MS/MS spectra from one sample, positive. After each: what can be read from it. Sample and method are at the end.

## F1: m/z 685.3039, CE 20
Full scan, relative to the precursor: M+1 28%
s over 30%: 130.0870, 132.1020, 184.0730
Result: Likely multiply charged ion. This ion alone may not settle the call. Confidence 0.90. Eluted at 9.3 min.

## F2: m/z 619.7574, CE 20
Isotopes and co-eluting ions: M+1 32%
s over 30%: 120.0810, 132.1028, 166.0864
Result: Likely multiply charged ion. This ion alone may not settle the call. Confidence 0.90. Eluted at 9.4 min.

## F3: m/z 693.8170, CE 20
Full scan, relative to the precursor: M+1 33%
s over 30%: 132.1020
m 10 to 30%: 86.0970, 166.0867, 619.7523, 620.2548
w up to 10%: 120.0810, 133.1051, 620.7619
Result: Likely multiply charged ion. This ion alone may not settle the call. Confidence 0.90. Eluted at 9.4 min.

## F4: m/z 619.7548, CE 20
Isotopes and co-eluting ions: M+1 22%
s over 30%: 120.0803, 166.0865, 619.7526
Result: Likely multiply charged ion. This ion alone may not settle the call. Confidence 0.90. Eluted at 9.5 min.

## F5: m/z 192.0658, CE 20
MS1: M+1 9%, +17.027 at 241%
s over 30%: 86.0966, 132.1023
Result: The ion is C10H10NO3+. This ion alone may not settle the call. Much of the strong signal is not assigned to this ion. Eluted at 9.5 min.

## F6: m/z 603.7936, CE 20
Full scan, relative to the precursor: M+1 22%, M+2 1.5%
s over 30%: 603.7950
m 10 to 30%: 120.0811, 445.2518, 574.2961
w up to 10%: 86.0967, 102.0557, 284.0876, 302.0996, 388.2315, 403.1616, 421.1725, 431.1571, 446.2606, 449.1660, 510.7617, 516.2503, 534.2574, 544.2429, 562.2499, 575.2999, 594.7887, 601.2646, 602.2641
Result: By mass alone: 120.0811 C8H10N+, 102.0557 C4H8NO2+, 86.0967 C5H12N+. Commonly read as 120.0811 (phenylalanine immonium), 86.0967 (leucine or isoleucine immonium), though other structures fit. No confident formula. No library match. Eluted at 9.6 min.

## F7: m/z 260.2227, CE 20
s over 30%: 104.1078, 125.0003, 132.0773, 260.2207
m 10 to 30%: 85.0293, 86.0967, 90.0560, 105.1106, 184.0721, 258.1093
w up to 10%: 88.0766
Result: By mass alone: 104.1078 C5H14NO+, 90.0560 C3H8NO2+, 88.0766 C4H10NO+, 86.0967 C5H12N+. Commonly read as 104.1078 (choline), though other structures fit. No confident formula. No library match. Eluted at 9.6 min.

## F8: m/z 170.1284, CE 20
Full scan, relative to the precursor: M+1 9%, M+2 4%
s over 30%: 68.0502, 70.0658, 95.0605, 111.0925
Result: C8H16N3O+; most likely C8H15N3O as [M+H]+. No structure assigned. Confidence 0.82. Eluted at 9.7 min.
Annotated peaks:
111.0925 C6H11N2+ (C2H5NO lost)
95.0605 C5H7N2+ (C3H9NO lost)
70.0658 C4H8N+ (C4H8N2O lost)
68.0502 C4H6N+ (C4H10N2O lost)

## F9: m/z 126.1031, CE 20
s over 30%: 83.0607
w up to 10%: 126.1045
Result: C6H12N3+; most likely C6H11N3 as [M+H]+. No structure assigned. Confidence 0.76. Eluted at 9.8 min.
Annotated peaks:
83.0607 C4H7N2+ (C2H5N lost)

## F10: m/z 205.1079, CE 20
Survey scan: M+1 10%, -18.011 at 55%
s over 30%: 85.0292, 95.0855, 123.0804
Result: Tentative composition C9H17O5+. Confidence 0.81. Eluted at 9.8 min.
Annotated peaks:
123.0804 C8H11O+ (CH6O4 lost)
95.0855 C7H11+ (C2H6O5 lost)
85.0292 C4H5O2+ (C5H12O3 lost)
Possible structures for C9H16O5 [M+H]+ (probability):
2-hydroxynonanedioic acid, O=C(O)CCCCCCC(O)C(=O)O: 0.11
none of these: 0.89

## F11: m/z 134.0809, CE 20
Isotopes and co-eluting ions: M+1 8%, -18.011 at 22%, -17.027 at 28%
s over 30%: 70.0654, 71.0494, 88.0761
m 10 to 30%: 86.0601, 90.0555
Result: Likely NC(CCCO)C(=O)O (C5H11NO3, [M+H]+). Likely class: Carboxylic acids and derivatives. Confidence 0.74. Eluted at 9.9 min.
Annotated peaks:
90.0555 C3H8NO2+ (C2H4O lost)
88.0761 C4H10NO+ (CH2O2 lost)
86.0601 C4H8NO+ (CH4O2 lost)
71.0494 C4H7O+ (CH5NO2 lost)
70.0654 C4H8N+ (CH2O2 + H2O lost)
Possible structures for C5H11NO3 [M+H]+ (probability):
NC(CCCO)C(=O)O: 0.74
none of these: 0.26

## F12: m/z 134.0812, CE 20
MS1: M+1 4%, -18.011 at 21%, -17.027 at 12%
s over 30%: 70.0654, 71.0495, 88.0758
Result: Likely NC(CCCO)C(=O)O (C5H11NO3, [M+H]+). Likely class: Carboxylic acids and derivatives. Confidence 0.74. Eluted at 9.9 min.
Annotated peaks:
88.0758 C4H10NO+ (CH2O2 lost)
71.0495 C4H7O+ (CH5NO2 lost)
70.0654 C4H8N+ (CH2O2 + H2O lost)
Possible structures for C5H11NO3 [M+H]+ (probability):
NC(CCCO)C(=O)O: 0.74
none of these: 0.26

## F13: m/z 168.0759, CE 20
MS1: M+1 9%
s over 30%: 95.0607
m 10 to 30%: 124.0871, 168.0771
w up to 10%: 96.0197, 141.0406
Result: Likely Spinacine, O=C(O)C1Cc2[nH]cnc2CN1 (C7H9N3O2, [M+H]+). Confidence 0.73. Eluted at 10.0 min.
Annotated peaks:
168.0771 C7H10N3O2+ precursor
124.0871 C6H10N3+ (CO2 lost)
96.0197 C3H2N3O+ (C4H8O lost)
95.0607 C5H7N2+ (C2H3NO2 lost)
Possible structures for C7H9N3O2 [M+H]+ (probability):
Spinacine, O=C(O)C1Cc2[nH]cnc2CN1: 0.73
none of these: 0.27

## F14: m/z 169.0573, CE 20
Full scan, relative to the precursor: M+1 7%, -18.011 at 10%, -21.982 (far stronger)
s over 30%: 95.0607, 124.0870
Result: The ion is C5H10N2NaO3+. This ion alone may not settle the call. Much of the strong signal is not assigned to this ion. Eluted at 10.1 min.

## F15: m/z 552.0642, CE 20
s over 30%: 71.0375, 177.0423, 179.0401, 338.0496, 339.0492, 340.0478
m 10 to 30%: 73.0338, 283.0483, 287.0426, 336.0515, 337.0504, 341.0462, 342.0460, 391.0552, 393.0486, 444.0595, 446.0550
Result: Candidate ion formulas, none certain: C14H24N3O16P2+, score 0.13. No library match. Eluted at 10.3 min.

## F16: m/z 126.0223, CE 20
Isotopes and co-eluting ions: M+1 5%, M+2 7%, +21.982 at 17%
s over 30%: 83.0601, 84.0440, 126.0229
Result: The ion is C2H8NO3S+. This scan alone may not settle the call. Much of the strong signal is not assigned to this ion. Eluted at 10.3 min.

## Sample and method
Species: Homo sapiens
MS platform: Bruker Impact II QqTOF
Study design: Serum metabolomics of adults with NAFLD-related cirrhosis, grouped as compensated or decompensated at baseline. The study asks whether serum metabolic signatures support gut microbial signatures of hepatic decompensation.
Sample: material: serum; clinical group: decompensated NAFLD-related cirrhosis; method: HILIC; SeQuant ZIC-pHILIC Column; Bruker Impact II QqTOF; chromatography: HILIC; SeQuant ZIC-pHILIC Column
Title: Cirrhosis-related metabolomics study
